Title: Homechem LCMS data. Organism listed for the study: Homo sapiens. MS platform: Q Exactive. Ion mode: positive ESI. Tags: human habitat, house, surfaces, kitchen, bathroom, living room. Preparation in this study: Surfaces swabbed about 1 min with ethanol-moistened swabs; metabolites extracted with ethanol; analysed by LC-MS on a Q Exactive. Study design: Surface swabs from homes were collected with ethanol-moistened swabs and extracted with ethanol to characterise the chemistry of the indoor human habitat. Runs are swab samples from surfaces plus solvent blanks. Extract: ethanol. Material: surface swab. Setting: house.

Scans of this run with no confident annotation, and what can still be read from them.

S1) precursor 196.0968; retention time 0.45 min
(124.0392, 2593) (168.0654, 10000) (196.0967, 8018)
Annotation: Ion C10H14NO3+, likely [M]+ of C10H14NO3; structure open. (p = 0.84).
Ranked candidates for C10H14NO3 [M]+: CCOC(=O)c1ccc[n+](CCO)c1 (in silico) (0.17); CCOC(=O)c1cc[n+](CCO)cc1 (in silico) (0.04); none of these (0.79)
Peak formulas, by exact mass: 196.0967 precursor; 168.0654 C8H10NO3+ loss of C2H4; 124.0392 C6H6NO2+ loss of C4H8O

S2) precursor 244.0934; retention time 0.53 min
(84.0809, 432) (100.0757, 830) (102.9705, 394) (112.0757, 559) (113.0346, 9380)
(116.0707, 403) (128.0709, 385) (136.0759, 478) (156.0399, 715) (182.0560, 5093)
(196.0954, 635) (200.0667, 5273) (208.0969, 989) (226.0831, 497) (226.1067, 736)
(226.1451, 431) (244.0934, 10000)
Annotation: Best ion formula, uncertain: C9H14N3O5+. This scan alone may not settle the call. (p = 0.71).
Peak formulas, by exact mass: 244.0934 precursor; 226.0831 C9H12N3O4+ loss of H2O; 200.0667 C7H10N3O4+ loss of C2H4O; 182.0560 C7H8N3O3+ loss of C2H6O2; 156.0399 C5H6N3O3+ loss of C4H8O2; 136.0759 C8H10NO+; 128.0709 C6H10NO2+; 116.0707 C5H10NO2+; 113.0346 C4H5N2O2+; 112.0757 C6H10NO+; 100.0757 C5H10NO+; 84.0809 C5H10N+

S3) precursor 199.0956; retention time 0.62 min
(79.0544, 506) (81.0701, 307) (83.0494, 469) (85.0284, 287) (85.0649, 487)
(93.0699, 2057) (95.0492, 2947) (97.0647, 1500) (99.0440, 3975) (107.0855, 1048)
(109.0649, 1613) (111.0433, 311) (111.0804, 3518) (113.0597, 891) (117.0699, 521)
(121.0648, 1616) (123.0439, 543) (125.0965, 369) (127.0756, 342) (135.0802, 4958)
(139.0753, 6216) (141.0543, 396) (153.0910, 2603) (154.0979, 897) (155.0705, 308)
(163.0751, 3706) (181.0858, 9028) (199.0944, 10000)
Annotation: Neutral losses: H2O to 181.0858, 2 H2O to 163.0751, C2H4O2 to 139.0753, CH2O2 + H2O to 135.0802. Fragments with one fitting formula: 154.0979 C7H12N3O+, 153.0910 C9H13O2+, 135.0802 C9H11O+, 123.0439 C7H7O2+, 121.0648 C8H9O+, 113.0597 C6H9O2+, 111.0804 C7H11O+, 109.0649 C7H9O+, 107.0855 C8H11+, 99.0440 C5H7O2+, 97.0647 C6H9O+, 95.0492 C6H7O+, 93.0699 C7H9+, 85.0649 C5H9O+, 83.0494 C5H7O+, 79.0544 C6H7+.

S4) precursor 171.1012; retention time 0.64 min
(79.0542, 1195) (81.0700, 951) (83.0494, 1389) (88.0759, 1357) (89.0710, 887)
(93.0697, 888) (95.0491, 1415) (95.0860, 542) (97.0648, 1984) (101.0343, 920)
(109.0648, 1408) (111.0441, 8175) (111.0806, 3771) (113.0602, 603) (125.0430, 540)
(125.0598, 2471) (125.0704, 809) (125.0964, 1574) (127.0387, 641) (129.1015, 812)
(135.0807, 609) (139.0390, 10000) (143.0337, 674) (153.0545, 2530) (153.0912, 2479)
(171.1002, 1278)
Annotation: Ion C9H15O3+, likely [M+H]+ of C9H14O3; structure open. (p = 0.79).
Peak formulas, by exact mass: 171.1002 precursor; 153.0912 C9H13O2+ loss of H2O; 135.0807 C9H11O+ loss of 2 H2O; 127.0387 C6H7O3+ loss of C3H8; 125.0964 C8H13O+ loss of CH2O2; 125.0598 C7H9O2+ loss of C2H6O; 113.0602 C6H9O2+ loss of C3H6O; 111.0806 C7H11O+ loss of C2H4O2; 111.0441 C6H7O2+ loss of C3H8O; 109.0648 C7H9O+ loss of C2H6O2; 97.0648 C6H9O+ loss of C3H6O2; 95.0860 C7H11+ loss of C2H4O3; 95.0491 C6H7O+ loss of C3H8O2; 93.0697 C7H9+ loss of C2H6O3; 83.0494 C5H7O+ loss of C4H8O2; 81.0700 C6H9+ loss of C3H6O3; 79.0542 C6H7+ loss of C3H8O3

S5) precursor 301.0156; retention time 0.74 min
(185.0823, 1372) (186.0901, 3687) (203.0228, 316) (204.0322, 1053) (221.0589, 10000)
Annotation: Neutral losses: SO3 to 221.0589. Tentative formulas, best first: C10H10ClN4O3S+ (score 0.39, explains 96%).

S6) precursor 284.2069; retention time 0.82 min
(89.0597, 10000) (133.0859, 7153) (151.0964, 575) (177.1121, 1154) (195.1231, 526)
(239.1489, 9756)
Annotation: [M+NH4]+ of C12H26O6; best candidate, uncertain: 3,6,9,12,15-Pentaoxaheptadecan-1-ol, CCOCCOCCOCCOCCOCCO. Likely class: Organooxygen compounds. (p = 0.55).
Ranked candidates for C12H26O6 [M+NH4]+: 3,6,9,12,15-Pentaoxaheptadecan-1-ol, CCOCCOCCOCCOCCOCCO (0.55); none of these (0.45)
Peak formulas, by exact mass: 239.1489 C10H23O6+ loss of C2H7N; 195.1231 C8H19O5+ loss of C4H11NO; 151.0964 C6H15O4+; 133.0859 C6H13O3+; 89.0597 C4H9O2+

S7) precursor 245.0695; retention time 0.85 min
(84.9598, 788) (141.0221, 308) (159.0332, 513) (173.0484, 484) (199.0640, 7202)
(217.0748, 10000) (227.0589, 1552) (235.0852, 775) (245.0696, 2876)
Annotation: Likely metal adduct ion. (p = 0.85)

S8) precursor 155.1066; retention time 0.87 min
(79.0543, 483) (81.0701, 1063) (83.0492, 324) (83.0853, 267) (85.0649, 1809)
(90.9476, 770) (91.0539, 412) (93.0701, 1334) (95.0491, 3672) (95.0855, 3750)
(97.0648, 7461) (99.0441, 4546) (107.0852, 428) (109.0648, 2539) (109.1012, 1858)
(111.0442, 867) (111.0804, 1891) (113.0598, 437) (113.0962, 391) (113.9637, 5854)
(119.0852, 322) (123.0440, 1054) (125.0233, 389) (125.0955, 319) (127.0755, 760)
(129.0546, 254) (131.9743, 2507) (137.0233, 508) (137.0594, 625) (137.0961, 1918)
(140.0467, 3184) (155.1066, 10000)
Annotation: Ion C9H15O2+, likely [M+H]+ of C9H14O2; structure open. (p = 0.85).
Peak formulas, by exact mass: 155.1066 precursor; 137.0961 C9H13O+ loss of H2O; 127.0755 C7H11O2+ loss of C2H4; 125.0955 C8H13O+ loss of CH2O; 119.0852 C9H11+ loss of 2 H2O; 113.0962 C7H13O+ loss of C2H2O; 113.0598 C6H9O2+ loss of C3H6; 111.0804 C7H11O+ loss of C2H4O; 111.0442 C6H7O2+ loss of C3H8; 109.1012 C8H13+ loss of CH2O2; 109.0648 C7H9O+ loss of C2H6O; 107.0852 C8H11+ loss of CH4O2; 99.0441 C5H7O2+ loss of C4H8; 97.0648 C6H9O+ loss of C3H6O; 95.0855 C7H11+ loss of C2H4O2; 95.0491 C6H7O+ loss of C3H8O; 93.0701 C7H9+ loss of C2H6O2; 91.0539 C7H7+ loss of C2H8O2; 85.0649 C5H9O+ loss of C4H6O; 83.0492 C5H7O+ loss of C4H8O; 81.0701 C6H9+ loss of C3H6O2; 79.0543 C6H7+ loss of C3H8O2

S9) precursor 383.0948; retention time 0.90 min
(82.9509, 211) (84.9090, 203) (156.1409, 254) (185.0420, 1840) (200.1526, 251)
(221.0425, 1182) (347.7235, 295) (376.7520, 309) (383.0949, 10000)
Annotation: Ion C15H20NaO10+, likely [M+Na]+ of C15H20O10; structure open. (p = 0.72).
Ranked candidates for C15H20O10 [M+Na]+: COc1cc(C(=O)OC2OC(CO)C(O)C(O)C2O)cc(O)c1OC (0.08); Glucosyringic acid, COc1cc(C(=O)O)cc(OC)c1OC1OC(CO)C(O)C(O)C1O (0.08); Benzoic acid + 1O, 2MeO, O-Hex, COc1cc(C(=O)OC2OC(CO)C(O)C(O)C2O)cc(OC)c1O (0.07); COc1cc(C(=O)O)cc(CO)c1OC1OC(CO)C(O)C(O)C1O (0.06); COc1cc(C(=O)O)c(OC)cc1OC1OC(CO)C(O)C(O)C1O (in silico) (0.05); none of these (0.66)
Peak formulas, by exact mass: 383.0949 precursor; 221.0425 C9H10NaO5+; 185.0420 C6H10NaO5+

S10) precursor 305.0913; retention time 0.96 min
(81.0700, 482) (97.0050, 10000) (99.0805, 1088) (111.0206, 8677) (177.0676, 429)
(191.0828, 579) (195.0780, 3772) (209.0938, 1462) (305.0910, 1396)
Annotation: Best ion formula, uncertain: C9H23O7P2+. (p = 0.89).
Peak formulas, by exact mass: 305.0910 precursor; 209.0938 C8H18O4P+ loss of CH5O3P; 195.0780 C7H16O4P+; 191.0828 C8H16O3P+; 177.0676 C7H14O3P+; 111.0206 C2H8O3P+; 99.0805 C6H11O+; 97.0050 CH6O3P+; 81.0700 C6H9+

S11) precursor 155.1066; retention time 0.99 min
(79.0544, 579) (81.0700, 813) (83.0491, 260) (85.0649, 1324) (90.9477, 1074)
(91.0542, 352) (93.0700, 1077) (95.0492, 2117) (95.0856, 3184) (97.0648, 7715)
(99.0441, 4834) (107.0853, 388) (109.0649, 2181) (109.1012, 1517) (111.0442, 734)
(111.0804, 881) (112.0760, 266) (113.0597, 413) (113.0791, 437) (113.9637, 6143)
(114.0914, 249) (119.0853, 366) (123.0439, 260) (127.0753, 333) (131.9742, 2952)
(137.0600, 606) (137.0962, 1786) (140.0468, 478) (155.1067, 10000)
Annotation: Ion C9H15O2+, likely [M+H]+ of C9H14O2; structure open. (p = 0.85).
Peak formulas, by exact mass: 155.1067 precursor; 137.0962 C9H13O+ loss of H2O; 127.0753 C7H11O2+ loss of C2H4; 119.0853 C9H11+ loss of 2 H2O; 113.0597 C6H9O2+ loss of C3H6; 111.0804 C7H11O+ loss of C2H4O; 111.0442 C6H7O2+ loss of C3H8; 109.1012 C8H13+ loss of CH2O2; 109.0649 C7H9O+ loss of C2H6O; 107.0853 C8H11+ loss of CH4O2; 99.0441 C5H7O2+ loss of C4H8; 97.0648 C6H9O+ loss of C3H6O; 95.0856 C7H11+ loss of C2H4O2; 95.0492 C6H7O+ loss of C3H8O; 93.0700 C7H9+ loss of C2H6O2; 91.0542 C7H7+ loss of C2H8O2; 85.0649 C5H9O+ loss of C4H6O; 81.0700 C6H9+ loss of C3H6O2; 79.0544 C6H7+ loss of C3H8O2

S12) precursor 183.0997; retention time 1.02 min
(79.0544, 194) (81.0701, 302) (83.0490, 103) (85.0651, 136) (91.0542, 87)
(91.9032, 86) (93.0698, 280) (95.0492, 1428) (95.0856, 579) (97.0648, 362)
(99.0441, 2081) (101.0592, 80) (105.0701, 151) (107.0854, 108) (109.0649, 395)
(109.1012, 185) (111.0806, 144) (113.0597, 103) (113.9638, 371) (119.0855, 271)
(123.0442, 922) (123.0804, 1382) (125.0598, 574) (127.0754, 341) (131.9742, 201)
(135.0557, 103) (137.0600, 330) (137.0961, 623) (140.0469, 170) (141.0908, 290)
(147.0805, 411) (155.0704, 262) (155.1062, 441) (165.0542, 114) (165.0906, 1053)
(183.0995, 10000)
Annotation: Fragments with one fitting formula: 155.1062 C9H15O2+, 141.0908 C8H13O2+, 137.0961 C9H13O+, 137.0600 C8H9O2+, 127.0754 C7H11O2+, 125.0598 C7H9O2+, 123.0804 C8H11O+, 123.0442 C7H7O2+, 119.0855 C9H11+, 111.0806 C7H11O+, 109.1012 C8H13+, 109.0649 C7H9O+, 107.0854 C8H11+, 99.0441 C5H7O2+, 97.0648 C6H9O+, 95.0856 C7H11+, 95.0492 C6H7O+, 93.0698 C7H9+, 85.0651 C5H9O+.

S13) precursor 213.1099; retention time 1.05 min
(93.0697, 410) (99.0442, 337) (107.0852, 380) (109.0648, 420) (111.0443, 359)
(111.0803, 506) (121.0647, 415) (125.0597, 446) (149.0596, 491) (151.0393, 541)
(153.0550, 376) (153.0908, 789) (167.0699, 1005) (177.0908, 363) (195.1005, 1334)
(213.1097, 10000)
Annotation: Best ion formula, uncertain: C9H18NaO4+. This scan alone may not settle the call.

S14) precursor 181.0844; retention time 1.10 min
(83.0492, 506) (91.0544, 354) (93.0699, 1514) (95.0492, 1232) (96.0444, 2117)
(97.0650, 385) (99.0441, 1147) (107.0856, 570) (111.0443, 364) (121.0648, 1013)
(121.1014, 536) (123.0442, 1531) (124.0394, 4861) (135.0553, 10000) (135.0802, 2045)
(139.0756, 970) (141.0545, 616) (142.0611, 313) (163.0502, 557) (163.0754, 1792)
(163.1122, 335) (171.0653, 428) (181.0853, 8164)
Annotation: Fragments with one fitting formula: 141.0545 C7H9O3+, 139.0756 C8H11O2+, 135.0802 C9H11O+, 124.0394 C6H6NO2+, 123.0442 C7H7O2+, 121.1014 C9H13+, 121.0648 C8H9O+, 107.0856 C8H11+, 99.0441 C5H7O2+, 95.0492 C6H7O+, 93.0699 C7H9+, 83.0492 C5H7O+.

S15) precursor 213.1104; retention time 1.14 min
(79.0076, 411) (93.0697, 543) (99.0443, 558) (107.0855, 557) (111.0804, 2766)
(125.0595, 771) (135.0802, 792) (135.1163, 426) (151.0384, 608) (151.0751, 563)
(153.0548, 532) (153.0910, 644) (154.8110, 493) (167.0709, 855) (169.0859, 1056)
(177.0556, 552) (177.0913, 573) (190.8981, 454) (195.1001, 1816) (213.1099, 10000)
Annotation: Ion C9H18NaO4+, likely [M+Na]+ of C9H18O4; structure open. This scan alone may not settle the call. (p = 0.71).
Peak formulas, by exact mass: 213.1099 precursor; 195.1001 C9H16NaO3+ loss of H2O; 153.0910 C9H13O2+ loss of H5NaO2; 135.0802 C9H11O+ loss of H7NaO3; 125.0595 C7H9O2+ loss of C2H9NaO2; 111.0804 C7H11O+; 107.0855 C8H11+; 99.0443 C5H7O2+; 93.0697 C7H9+

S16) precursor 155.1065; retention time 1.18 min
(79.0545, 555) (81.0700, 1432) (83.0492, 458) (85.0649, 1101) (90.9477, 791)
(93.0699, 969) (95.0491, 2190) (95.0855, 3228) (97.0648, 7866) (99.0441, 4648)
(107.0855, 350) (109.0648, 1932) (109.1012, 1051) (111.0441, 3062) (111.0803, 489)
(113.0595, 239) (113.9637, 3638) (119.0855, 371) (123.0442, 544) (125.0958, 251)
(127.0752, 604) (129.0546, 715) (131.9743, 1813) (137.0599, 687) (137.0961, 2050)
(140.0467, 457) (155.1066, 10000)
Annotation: Ion C9H15O2+, likely [M+H]+ of C9H14O2; structure open. (p = 0.85).
Peak formulas, by exact mass: 155.1066 precursor; 137.0961 C9H13O+ loss of H2O; 127.0752 C7H11O2+ loss of C2H4; 119.0855 C9H11+ loss of 2 H2O; 111.0803 C7H11O+ loss of C2H4O; 111.0441 C6H7O2+ loss of C3H8; 109.1012 C8H13+ loss of CH2O2; 109.0648 C7H9O+ loss of C2H6O; 107.0855 C8H11+ loss of CH4O2; 99.0441 C5H7O2+ loss of C4H8; 97.0648 C6H9O+ loss of C3H6O; 95.0855 C7H11+ loss of C2H4O2; 95.0491 C6H7O+ loss of C3H8O; 93.0699 C7H9+ loss of C2H6O2; 85.0649 C5H9O+ loss of C4H6O; 83.0492 C5H7O+ loss of C4H8O; 81.0700 C6H9+ loss of C3H6O2; 79.0545 C6H7+ loss of C3H8O2
